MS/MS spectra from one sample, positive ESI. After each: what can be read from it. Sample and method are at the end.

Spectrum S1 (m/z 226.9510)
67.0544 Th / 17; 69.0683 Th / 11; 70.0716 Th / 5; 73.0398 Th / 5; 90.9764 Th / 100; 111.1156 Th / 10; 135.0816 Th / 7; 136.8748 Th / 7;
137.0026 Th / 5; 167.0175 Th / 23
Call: No annotation.

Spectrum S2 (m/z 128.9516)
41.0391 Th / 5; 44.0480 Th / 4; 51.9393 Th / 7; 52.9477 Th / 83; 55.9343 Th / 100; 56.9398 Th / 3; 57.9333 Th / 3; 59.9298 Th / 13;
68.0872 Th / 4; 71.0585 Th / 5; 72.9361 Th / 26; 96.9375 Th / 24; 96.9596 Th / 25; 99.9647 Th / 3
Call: Likely inorganic or metal-containing ion. Estimated probability 0.80.

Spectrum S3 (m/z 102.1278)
41.0381 Th / 20 C3H5+; 44.0491 Th / 13 C2H6N+; 46.0648 Th / 33 C2H8N+; 52.9402 Th / 2; 56.9342 Th / 2; 57.0695 Th / 6 C4H9+; 58.0648 Th / 100 C3H8N+; 60.9509 Th / 3;
72.0802 Th / 10 C4H10N+; 74.0961 Th / 62 C4H12N+; 102.1269 Th / 54 C6H16N+ (precursor)
Call: [M+H]+ of C6H15N, probably Triethylamine, CCN(CC)CC. Class: Organonitrogen compounds. Estimated probability 0.80.
Chance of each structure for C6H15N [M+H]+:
Triethylamine, CCN(CC)CC: 80%
something else: 20%

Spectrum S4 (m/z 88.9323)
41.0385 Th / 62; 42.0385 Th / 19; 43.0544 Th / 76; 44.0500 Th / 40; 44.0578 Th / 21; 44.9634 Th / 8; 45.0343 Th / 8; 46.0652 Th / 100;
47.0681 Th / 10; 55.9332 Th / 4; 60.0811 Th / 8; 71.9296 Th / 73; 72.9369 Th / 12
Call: Probably not a sample metabolite as such: iron adduct ion, FeHO2+. Estimated probability 0.97.

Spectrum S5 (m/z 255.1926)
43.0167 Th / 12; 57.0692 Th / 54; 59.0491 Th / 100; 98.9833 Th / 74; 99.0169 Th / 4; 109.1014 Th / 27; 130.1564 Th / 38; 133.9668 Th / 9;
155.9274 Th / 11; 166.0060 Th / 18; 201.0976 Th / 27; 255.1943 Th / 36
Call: Low-mass fragments fit 59.0491 C3H7O+, 57.0692 C4H9+.

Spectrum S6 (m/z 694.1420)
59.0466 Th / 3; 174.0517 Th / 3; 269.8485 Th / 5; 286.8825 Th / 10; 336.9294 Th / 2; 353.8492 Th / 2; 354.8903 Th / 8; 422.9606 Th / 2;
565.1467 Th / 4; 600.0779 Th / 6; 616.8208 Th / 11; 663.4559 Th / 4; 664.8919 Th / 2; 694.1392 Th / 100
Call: Likely inorganic or metal-containing ion. Estimated probability 0.65.

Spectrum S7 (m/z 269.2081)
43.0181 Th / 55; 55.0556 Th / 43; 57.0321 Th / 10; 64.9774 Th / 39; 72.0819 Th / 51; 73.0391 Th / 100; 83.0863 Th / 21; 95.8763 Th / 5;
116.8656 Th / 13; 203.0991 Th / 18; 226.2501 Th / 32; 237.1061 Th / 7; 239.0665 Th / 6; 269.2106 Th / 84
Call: Low-mass fragments fit 43.0181 C2H3O+.

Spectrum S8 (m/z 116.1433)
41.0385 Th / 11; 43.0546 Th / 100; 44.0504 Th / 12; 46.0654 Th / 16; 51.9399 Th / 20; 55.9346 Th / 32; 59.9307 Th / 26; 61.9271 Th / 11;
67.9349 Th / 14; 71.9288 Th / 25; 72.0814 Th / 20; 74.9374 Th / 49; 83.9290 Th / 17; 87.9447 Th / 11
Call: Likely formula C7H17N ([M+H]+, ion C7H18N+). Much of the strong signal is not assigned to this ion.

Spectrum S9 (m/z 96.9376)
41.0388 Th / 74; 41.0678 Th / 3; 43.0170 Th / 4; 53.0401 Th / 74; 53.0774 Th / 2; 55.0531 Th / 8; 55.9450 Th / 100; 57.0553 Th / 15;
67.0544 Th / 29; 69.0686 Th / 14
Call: No annotation.

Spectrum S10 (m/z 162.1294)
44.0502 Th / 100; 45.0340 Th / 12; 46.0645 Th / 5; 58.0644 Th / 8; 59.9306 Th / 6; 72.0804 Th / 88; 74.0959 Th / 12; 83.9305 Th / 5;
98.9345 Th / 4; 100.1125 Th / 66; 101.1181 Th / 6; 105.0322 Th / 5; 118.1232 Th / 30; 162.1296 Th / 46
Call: Low-mass fragments fit 74.0959 C4H12N+, 72.0804 C4H10N+, 58.0644 C3H8N+, 46.0645 C2H8N+, 44.0502 C2H6N+.

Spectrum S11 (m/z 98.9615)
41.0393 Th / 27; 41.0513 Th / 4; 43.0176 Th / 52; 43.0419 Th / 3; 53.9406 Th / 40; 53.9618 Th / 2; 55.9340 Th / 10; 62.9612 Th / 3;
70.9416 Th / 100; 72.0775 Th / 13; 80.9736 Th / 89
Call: Likely inorganic or metal-containing ion. Estimated probability 0.80.

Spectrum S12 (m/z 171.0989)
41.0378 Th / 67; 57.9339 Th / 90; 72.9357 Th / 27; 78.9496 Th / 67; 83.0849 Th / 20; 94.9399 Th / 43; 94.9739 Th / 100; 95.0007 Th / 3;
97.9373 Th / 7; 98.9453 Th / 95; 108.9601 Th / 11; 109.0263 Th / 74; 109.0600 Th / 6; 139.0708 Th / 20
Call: Low-mass fragments fit 41.0378 C3H5+.

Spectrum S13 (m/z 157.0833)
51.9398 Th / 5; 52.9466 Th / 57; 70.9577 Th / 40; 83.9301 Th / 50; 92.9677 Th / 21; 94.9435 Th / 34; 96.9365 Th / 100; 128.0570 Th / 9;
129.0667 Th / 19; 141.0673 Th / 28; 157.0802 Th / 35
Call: Likely inorganic or metal-containing ion. Estimated probability 0.80.

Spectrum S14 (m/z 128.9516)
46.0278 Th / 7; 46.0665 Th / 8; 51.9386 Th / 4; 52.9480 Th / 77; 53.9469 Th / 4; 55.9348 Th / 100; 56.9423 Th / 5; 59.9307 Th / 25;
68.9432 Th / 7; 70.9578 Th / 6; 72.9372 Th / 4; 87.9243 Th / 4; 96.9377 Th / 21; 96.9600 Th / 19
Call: Likely inorganic or metal-containing ion. Estimated probability 0.80.

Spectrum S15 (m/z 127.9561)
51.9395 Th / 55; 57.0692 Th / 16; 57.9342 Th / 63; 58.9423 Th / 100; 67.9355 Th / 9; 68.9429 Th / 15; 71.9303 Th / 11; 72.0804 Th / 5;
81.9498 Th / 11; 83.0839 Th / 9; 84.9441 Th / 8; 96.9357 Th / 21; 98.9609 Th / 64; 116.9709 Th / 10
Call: Likely inorganic or metal-containing ion. Estimated probability 0.80.

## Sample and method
Organism: Homo sapiens
Mass spectrometer: 6545 Q-TOF LC/MS
Dataset: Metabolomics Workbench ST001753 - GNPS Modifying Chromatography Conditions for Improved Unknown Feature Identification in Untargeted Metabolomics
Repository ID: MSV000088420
